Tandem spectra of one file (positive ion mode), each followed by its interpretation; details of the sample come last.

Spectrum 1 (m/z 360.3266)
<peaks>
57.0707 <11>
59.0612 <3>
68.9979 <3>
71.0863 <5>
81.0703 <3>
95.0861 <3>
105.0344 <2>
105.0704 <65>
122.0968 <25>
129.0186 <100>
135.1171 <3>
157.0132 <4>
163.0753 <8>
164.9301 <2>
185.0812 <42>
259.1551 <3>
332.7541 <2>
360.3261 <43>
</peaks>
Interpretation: The ion is C24H42NO+. Retention 3.7 min.

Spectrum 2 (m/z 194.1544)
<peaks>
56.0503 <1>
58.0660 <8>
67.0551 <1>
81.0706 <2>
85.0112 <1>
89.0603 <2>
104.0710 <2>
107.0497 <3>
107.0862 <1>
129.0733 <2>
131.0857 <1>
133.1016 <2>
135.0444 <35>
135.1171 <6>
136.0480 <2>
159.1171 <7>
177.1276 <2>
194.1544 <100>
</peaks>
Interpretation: Likely formula C12H19NO ([M+H]+, ion C12H20NO+). Retention 3.7 min.

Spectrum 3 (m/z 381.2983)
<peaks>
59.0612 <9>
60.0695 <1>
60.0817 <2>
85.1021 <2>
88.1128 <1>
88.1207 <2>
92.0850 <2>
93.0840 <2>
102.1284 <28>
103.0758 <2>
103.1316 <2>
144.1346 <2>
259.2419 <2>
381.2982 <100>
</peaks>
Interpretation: The ion is C21H42NaO4+. Another ion of the same compound would help confirm this. Retention 3.7 min.

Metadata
Sample origin: Homo sapiens
Preparation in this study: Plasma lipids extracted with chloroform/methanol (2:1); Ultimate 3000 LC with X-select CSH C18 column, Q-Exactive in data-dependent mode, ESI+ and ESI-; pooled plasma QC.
Material: plasma
Method: positive mode (ESI+)
Extract: chloroform/methanol (2:1)
Data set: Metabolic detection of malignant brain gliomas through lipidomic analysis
Keywords: Malignant brain gliomas, Lipidomics
